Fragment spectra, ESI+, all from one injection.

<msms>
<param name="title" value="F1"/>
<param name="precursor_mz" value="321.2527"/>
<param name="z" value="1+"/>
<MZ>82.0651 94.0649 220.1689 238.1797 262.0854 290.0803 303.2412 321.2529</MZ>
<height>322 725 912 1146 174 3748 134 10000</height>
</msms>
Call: Ion formula probably C19H33N2O2+. This scan alone may not settle the call. Observed at 3.8 min.

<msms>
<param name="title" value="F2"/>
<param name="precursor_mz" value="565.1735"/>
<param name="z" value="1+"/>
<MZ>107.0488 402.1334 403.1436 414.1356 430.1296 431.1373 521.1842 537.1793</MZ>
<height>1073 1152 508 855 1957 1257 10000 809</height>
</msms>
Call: Ranked ion formulas (unconfirmed): C34H26N2NaO5+, score 0.09. Precursor loses CO2 to 521.1842. Low-mass fragments fit 107.0488 C7H7O+. Observed at 3.9 min.

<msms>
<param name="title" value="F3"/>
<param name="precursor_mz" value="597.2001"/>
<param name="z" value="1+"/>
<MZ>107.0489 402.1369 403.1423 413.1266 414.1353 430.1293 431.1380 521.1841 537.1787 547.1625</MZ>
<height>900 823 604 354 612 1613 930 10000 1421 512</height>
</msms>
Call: Precursor loses C2H4O2 to 537.1787. Low-mass fragments fit 107.0489 C7H7O+. Observed at 3.9 min.

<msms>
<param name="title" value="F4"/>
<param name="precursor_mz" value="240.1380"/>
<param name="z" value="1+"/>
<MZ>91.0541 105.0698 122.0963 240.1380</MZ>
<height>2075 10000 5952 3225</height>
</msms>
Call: [M+H]+ of C16H17NO, probably 2-phenyl-N-(2-phenylethyl)acetamide, O=C(Cc1ccccc1)NCCc1ccccc1. Likely class: Benzene and substituted derivatives. Observed at 4.0 min.
Candidates for C16H17NO [M+H]+, with the chance of each: 2-phenyl-N-(2-phenylethyl)acetamide, O=C(Cc1ccccc1)NCCc1ccccc1 (72%) | other (28%)
Assigned peaks: 91.0541 C7H7+ benzyl/tropylium | 105.0698 C8H9+ (piece *CCc1ccccc1) | 122.0963 C8H12N+ (piece *NCCc1ccccc1) | 240.1380 precursor

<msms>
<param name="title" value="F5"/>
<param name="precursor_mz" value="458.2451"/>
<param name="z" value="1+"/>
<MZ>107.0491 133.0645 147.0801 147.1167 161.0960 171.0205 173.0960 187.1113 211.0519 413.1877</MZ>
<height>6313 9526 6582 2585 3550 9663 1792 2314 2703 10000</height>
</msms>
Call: Ranked ion formulas (unconfirmed): C26H37NO4P+, score 0.24. Precursor loses C2H7N to 413.1877. Low-mass fragments fit 147.1167 C11H15+, 107.0491 C7H7O+. Observed at 4.0 min.

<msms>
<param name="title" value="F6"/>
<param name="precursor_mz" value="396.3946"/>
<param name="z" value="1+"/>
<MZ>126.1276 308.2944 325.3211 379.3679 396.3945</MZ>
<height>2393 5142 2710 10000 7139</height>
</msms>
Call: Ion C24H50N3O+, likely [M+H]+ of C24H49N3O; structure open. Likely class: Carboximidic acids and derivatives. Observed at 4.1 min.
Assigned peaks: 126.1276 C8H16N+ | 308.2944 C20H38NO+ | 325.3211 C20H41N2O+ | 379.3679 C24H47N2O+ | 396.3945 precursor

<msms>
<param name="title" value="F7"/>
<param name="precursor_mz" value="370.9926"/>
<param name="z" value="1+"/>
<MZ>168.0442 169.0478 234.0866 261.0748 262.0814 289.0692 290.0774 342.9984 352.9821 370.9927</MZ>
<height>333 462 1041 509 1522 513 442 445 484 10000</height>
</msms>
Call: Precursor loses H2O to 352.9821, CO to 342.9984. Observed at 4.1 min.

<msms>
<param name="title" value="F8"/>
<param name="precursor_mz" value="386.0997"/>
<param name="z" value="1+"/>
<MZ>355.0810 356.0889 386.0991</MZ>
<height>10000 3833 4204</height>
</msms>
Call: Ranked ion formulas (unconfirmed): C16H21NO8P+, score 0.67; C21H17NNaO5+, score 0.19; C17H21ClNO7+, score 0.08. Precursor loses CH2O to 356.0889. Observed at 4.1 min.

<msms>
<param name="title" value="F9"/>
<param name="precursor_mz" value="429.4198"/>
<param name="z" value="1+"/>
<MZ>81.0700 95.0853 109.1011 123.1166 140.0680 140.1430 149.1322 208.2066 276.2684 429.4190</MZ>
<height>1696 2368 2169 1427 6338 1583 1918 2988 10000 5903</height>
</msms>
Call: [M+H]+ of C29H52N2; a weak lead is CC(C)=CCNCCCCN(CC=C(C)C)CC1C(C)=CCC2C(C)(C)CCCC12C or something close to it. Observed at 4.1 min.
Candidates for C29H52N2 [M+H]+, with the chance of each: CC(C)=CCNCCCCN(CC=C(C)C)CC1C(C)=CCC2C(C)(C)CCCC12C (19%) | CC(C)=CCCC(C)=CCCC(C)=CCNCCCCNCC=C(C)CCC=C(C)C (in silico) (10%) | other (71%)
Assigned peaks: 81.0700 C6H9+ | 95.0853 C7H11+ | 109.1011 C8H13+ | 123.1166 C9H15+ | 140.1430 C9H18N+ | 149.1322 C11H17+ | 208.2066 C14H26N+ | 276.2684 C19H34N+ | 429.4190 precursor

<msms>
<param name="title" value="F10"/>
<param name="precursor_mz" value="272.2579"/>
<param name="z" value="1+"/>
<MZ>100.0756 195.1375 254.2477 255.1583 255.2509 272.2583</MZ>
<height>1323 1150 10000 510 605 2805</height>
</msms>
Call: Ion C16H34NO2+, likely [M+H]+ of C16H33NO2; structure open. Observed at 4.2 min.
Candidates for C16H33NO2 [M+H]+, with the chance of each: CCCCCCCCCCCCN1CCOC(O)C1 (in silico) (11%) | other (89%)
Assigned peaks: 100.0756 C5H10NO+ | 254.2477 C16H32NO+ | 272.2583 precursor

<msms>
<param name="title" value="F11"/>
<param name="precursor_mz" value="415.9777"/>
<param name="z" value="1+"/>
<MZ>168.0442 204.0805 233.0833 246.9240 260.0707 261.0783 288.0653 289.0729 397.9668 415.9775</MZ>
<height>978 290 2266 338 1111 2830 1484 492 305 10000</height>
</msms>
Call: Ranked ion formulas (unconfirmed): C18H11BrNO6+, score 0.08. Precursor loses H2O to 397.9668. Observed at 4.2 min.

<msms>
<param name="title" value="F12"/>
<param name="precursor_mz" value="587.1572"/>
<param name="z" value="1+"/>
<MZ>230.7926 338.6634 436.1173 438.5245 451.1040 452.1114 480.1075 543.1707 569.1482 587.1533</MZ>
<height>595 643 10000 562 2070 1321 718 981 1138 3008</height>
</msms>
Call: Ion C36H24N2NaO5+, likely [M+Na]+ of C36H24N2O5; structure open. This ion alone may not settle the call. Observed at 4.2 min.
Assigned peaks: 436.1173 C27H18NO5+ | 451.1040 C28H16N2NaO3+ | 452.1114 C28H17N2NaO3+• | 569.1482 C36H22N2NaO4+ | 587.1533 precursor

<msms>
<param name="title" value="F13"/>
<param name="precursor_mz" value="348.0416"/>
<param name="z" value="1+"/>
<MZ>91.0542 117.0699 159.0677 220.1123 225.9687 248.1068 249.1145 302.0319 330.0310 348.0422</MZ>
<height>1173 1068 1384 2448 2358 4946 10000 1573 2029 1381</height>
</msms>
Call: Precursor loses H2O to 330.0310. Low-mass fragments fit 117.0699 C9H9+, 91.0542 C7H7+. Observed at 4.3 min.

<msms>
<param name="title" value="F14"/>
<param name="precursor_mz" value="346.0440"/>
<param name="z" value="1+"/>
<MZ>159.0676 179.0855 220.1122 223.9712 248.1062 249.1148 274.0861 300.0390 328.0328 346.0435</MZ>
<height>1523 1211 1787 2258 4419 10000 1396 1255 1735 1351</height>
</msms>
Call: Ion C17H17BrNO2+, likely [M+H]+ of C17H16BrNO2; structure open. Observed at 4.3 min.
Assigned peaks: 159.0676 C10H9NO+• | 179.0855 C14H11+ | 220.1122 C16H14N+ | 223.9712 C9H7BrNO+ | 248.1062 C17H14NO+ | 249.1148 C17H15NO+• | 300.0390 C16H15BrN+ | 328.0328 C17H15BrNO+ | 346.0435 precursor

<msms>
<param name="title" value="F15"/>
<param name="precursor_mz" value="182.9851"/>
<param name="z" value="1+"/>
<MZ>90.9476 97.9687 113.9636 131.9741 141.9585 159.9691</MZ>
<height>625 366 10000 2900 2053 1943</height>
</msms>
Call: Likely inorganic or metal-containing ion. Observed at 4.3 min.

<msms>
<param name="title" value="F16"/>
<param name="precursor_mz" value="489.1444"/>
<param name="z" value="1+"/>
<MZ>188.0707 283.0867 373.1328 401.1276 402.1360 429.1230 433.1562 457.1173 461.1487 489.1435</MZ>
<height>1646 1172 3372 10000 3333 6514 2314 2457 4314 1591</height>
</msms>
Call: Ion formula probably C30H21N2O5+. Observed at 4.3 min.
Assigned peaks: 188.0707 C11H10NO2+ | 283.0867 C19H11N2O+ | 373.1328 C26H17N2O+ | 401.1276 C27H17N2O2+ | 402.1360 C27H18N2O2+• | 429.1230 C28H17N2O3+ | 457.1173 C29H17N2O4+ | 461.1487 C29H21N2O4+ | 489.1435 precursor

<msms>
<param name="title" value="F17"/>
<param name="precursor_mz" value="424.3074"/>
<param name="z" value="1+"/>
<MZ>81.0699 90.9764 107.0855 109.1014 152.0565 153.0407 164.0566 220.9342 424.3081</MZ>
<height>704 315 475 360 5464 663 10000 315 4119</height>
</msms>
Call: Ion formula probably C25H38N5O+. Observed at 4.3 min.
Candidates for C25H37N5O [M+H]+, with the chance of each: C=C1CCCC2C1(C)CCC(C)C2(C)CCC1(C)CCn2cnc3ncnc(c32)N1O (17%) | C=C1CCC2C(C)(C)CCCC2(C)C1CCC(C)=CCn1c(=O)[nH]c2ncnc(N)c21 (in silico) (6%) | other (77%)
Assigned peaks: 81.0699 C6H9+ | 107.0855 C8H11+ | 152.0565 C5H6N5O+ | 164.0566 C6H6N5O+ | 424.3081 precursor

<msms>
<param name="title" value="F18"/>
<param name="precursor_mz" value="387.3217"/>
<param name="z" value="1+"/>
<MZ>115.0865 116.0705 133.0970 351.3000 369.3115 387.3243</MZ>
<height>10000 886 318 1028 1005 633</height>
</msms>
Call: [M+H]+ of C21H42N2O4; a weak lead is 3-hydroxyhexadecanoyl ornithine, CCCCCCCCCCCCCC(O)CC(=O)NC(CCCN)C(=O)O or something close to it. Likely class: Carboxylic acids and derivatives. Observed at 4.3 min.
Candidates for C21H42N2O4 [M+H]+, with the chance of each: 3-hydroxyhexadecanoyl ornithine, CCCCCCCCCCCCCC(O)CC(=O)NC(CCCN)C(=O)O (55%) | other (45%)
Assigned peaks: 115.0865 C5H11N2O+ | 116.0705 C5H10NO2+ | 351.3000 C21H39N2O2+ | 369.3115 C21H41N2O3+ | 387.3243 precursor

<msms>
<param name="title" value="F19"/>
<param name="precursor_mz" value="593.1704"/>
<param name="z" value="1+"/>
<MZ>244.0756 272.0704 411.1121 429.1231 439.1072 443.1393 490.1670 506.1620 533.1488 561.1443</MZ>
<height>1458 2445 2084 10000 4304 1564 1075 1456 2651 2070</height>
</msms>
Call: Precursor loses CH4O to 561.1443, C2H4O2 to 533.1488. Observed at 4.4 min.

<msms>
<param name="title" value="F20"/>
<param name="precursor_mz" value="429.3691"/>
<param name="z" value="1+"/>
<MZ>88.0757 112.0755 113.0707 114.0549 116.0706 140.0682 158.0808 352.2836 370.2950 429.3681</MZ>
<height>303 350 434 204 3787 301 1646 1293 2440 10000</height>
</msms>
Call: Ion formula probably C24H49N2O4+. Likely class: Carboxylic acids and derivatives. Observed at 4.4 min.
Assigned peaks: 88.0757 C4H10NO+ | 112.0755 C6H10NO+ | 113.0707 C5H9N2O+ | 114.0549 C5H8NO2+ | 116.0706 C5H10NO2+ | 158.0808 C7H12NO3+ | 352.2836 C21H38NO3+ | 370.2950 C21H40NO4+ | 429.3681 precursor

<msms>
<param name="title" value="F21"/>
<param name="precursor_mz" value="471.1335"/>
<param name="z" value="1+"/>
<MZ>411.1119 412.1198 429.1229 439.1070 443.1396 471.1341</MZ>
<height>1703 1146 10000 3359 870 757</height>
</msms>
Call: Ranked ion formulas (unconfirmed): C17H27O15+, score 0.76; C30H19N2O4+, score 0.18. The first would be C17H26O15 as [M+H]+. Assuming C17H27O15+: fragments: 443.1396 C16H27O14+, 439.1070 C16H23O14+, 429.1229 C15H25O14+, 411.1119 C15H23O13+. Precursor loses CH4O to 439.1070, C2H2O to 429.1229, C2H4O2 to 411.1119. Observed at 4.4 min.

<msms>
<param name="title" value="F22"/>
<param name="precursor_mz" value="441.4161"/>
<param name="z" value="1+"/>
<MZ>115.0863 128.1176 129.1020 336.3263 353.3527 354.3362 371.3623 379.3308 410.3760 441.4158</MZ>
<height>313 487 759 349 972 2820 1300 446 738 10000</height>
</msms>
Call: Ion formula probably C25H53N4O2+. This ion alone may not settle the call. Observed at 4.4 min.
Assigned peaks: 115.0863 C5H11N2O+ | 128.1176 C6H14N3+ | 129.1020 C6H13N2O+ | 336.3263 C22H42NO+ | 353.3527 C22H45N2O+ | 354.3362 C22H44NO2+ | 371.3623 C22H47N2O2+ | 441.4158 precursor

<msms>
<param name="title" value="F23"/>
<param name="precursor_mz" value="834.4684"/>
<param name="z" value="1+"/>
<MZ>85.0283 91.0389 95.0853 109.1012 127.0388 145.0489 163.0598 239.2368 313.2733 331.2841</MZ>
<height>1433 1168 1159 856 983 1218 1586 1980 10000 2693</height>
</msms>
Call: Ion C37H72NO19+, likely [M+NH4]+ of C37H68O19; structure open. Likely class: Glycerolipids. Observed at 4.5 min.
Assigned peaks: 85.0283 C4H5O2+ | 91.0389 C3H7O3+ | 95.0853 C7H11+ | 109.1012 C8H13+ | 127.0388 C6H7O3+ | 145.0489 C6H9O4+ | 163.0598 C6H11O5+ | 239.2368 C16H31O+ | 313.2733 C19H37O3+ | 331.2841 C19H39O4+

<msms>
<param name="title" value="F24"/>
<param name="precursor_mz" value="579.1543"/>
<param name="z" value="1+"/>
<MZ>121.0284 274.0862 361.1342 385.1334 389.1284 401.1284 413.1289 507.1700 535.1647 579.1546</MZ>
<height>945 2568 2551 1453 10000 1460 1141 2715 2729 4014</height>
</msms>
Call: Ion formula probably C36H23N2O6+. Observed at 4.5 min.
Assigned peaks: 121.0284 C7H5O2+ | 274.0862 C18H12NO2+ | 361.1342 C25H17N2O+ | 385.1334 C27H17N2O+ | 389.1284 C26H17N2O2+ | 401.1284 C27H17N2O2+ | 413.1289 C28H17N2O2+ | 507.1700 C34H23N2O3+ | 535.1647 C35H23N2O4+ | 579.1546 precursor

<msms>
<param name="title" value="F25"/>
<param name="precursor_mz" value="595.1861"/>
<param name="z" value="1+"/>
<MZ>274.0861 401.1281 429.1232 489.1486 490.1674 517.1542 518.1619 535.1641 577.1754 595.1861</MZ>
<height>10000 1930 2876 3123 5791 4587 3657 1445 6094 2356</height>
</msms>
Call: Ion C37H27N2O6+, likely [M+H]+ of C37H26N2O6; structure open. Likely class: Indoles and derivatives. Observed at 4.5 min.
Assigned peaks: 274.0861 C18H12NO2+ | 401.1281 C27H17N2O2+ | 429.1232 C28H17N2O3+ | 489.1486 C35H21O3+ | 490.1674 C34H22N2O2+• | 517.1542 C35H21N2O3+ | 518.1619 C35H22N2O3+• | 535.1641 C35H23N2O4+ | 577.1754 C37H25N2O5+ | 595.1861 precursor

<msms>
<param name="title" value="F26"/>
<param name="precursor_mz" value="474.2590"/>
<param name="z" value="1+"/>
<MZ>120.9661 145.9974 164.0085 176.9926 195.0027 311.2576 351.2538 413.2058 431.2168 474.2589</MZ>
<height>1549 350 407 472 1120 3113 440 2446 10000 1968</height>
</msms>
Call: Tentatively the lipid LPE 16:1 (C21H42NO7P, [M+Na]+). Observed at 4.5 min.
Assigned peaks: 164.0085 C2H8NNaO4P+ | 176.9926 C3H7NaO5P+ | 195.0027 C3H9NaO6P+ | 311.2576 C19H35O3+ | 413.2058 C19H35NaO6P+ | 431.2168 C19H37NaO7P+ | 474.2589 precursor

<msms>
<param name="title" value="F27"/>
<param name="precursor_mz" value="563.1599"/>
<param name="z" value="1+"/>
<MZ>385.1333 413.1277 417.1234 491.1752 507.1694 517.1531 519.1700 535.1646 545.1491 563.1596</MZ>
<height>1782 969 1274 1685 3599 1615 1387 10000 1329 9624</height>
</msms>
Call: Ion formula probably C36H23N2O5+. Observed at 4.6 min.
Assigned peaks: 385.1333 C27H17N2O+ | 413.1277 C28H17N2O2+ | 417.1234 C27H17N2O3+ | 491.1752 C34H23N2O2+ | 507.1694 C34H23N2O3+ | 517.1531 C35H21N2O3+ | 519.1700 C35H23N2O3+ | 535.1646 C35H23N2O4+ | 545.1491 C36H21N2O4+ | 563.1596 precursor

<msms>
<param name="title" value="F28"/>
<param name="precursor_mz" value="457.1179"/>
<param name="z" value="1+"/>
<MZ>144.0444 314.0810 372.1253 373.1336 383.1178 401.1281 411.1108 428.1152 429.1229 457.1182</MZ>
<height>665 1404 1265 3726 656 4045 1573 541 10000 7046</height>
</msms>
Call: Ion C29H17N2O4+, likely [M+H]+ of C29H16N2O4; structure open. Observed at 4.6 min.
Assigned peaks: 144.0444 C9H6NO+ | 314.0810 C20H12NO3+ | 372.1253 C26H16N2O+• | 373.1336 C26H17N2O+ | 383.1178 C27H15N2O+ | 401.1281 C27H17N2O2+ | 411.1108 C28H15N2O2+ | 429.1229 C28H17N2O3+ | 457.1182 precursor

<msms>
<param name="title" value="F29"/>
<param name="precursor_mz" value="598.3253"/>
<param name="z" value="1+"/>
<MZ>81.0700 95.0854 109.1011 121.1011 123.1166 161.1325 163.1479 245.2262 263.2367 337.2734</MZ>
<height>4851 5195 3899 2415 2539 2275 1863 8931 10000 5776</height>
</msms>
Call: Tentatively the lipid SQMG 18:2 (C27H48O11S, [M+NH4]+). Observed at 4.7 min.
Assigned peaks: 81.0700 C6H9+ | 95.0854 C7H11+ | 109.1011 C8H13+ | 121.1011 C9H13+ | 123.1166 C9H15+ | 161.1325 C12H17+ | 163.1479 C12H19+ | 245.2262 C18H29+ | 263.2367 C18H31O+ | 337.2734 C21H37O3+

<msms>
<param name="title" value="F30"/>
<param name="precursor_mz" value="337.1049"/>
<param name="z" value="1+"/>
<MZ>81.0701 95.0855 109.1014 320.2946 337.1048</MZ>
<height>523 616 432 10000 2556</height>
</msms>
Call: Ion formula probably C18H18NaO5+. This spectrum alone may not be enough to confirm it. Much of the strong signal is not assigned to this ion. Observed at 4.7 min.

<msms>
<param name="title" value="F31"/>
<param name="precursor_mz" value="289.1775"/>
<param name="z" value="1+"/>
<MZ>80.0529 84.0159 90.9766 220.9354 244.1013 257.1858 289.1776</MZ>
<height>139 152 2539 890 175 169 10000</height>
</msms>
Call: Composition C16H26NaO3+; not identified further. This ion alone may not settle the call. Observed at 4.7 min.

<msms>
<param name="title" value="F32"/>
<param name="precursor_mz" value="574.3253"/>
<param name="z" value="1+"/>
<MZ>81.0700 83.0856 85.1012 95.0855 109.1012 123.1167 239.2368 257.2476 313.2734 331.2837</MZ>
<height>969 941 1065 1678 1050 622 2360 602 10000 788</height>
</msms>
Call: Tentatively the lipid SQMG 16:0 (C25H48O11S, [M+NH4]+). Observed at 4.7 min.
Assigned peaks: 81.0700 C6H9+ | 83.0856 C6H11+ | 85.1012 C6H13+ | 95.0855 C7H11+ | 109.1012 C8H13+ | 123.1167 C9H15+ | 239.2368 C16H31O+ | 257.2476 C16H33O2+ | 313.2734 C19H37O3+ | 331.2837 C19H39O4+

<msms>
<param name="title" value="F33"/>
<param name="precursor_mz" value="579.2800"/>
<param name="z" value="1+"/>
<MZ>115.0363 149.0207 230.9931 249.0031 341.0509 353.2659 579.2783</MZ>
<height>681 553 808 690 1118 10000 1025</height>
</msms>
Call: Probably SQMG 16:0, C25H48O11S, as [M+Na]+. Observed at 4.7 min.
Assigned peaks: 115.0363 C3H8NaO3+ | 341.0509 C9H18NaO10S+ | 353.2659 C19H38NaO4+ | 579.2783 precursor

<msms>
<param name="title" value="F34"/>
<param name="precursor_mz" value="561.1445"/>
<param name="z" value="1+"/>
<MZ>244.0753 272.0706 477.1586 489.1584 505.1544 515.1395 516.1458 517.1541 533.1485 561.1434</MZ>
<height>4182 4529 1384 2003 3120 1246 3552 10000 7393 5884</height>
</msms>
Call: Ranked ion formulas (unconfirmed): C36H21N2O5+, score 0.28. Precursor loses CO to 533.1485, CO2 to 517.1541, CH2O2 to 515.1395. Observed at 4.7 min.

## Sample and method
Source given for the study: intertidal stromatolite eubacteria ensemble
Mass spectrometer: Q Exactive
Preparation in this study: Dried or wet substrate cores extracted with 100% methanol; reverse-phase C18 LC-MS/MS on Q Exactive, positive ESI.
Extract: methanol (100%)
Method: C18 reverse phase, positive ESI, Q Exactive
Material: stromatolite substrate core
Time: day 2
Setting: Lower of pool
Core depth: middle
Dataset: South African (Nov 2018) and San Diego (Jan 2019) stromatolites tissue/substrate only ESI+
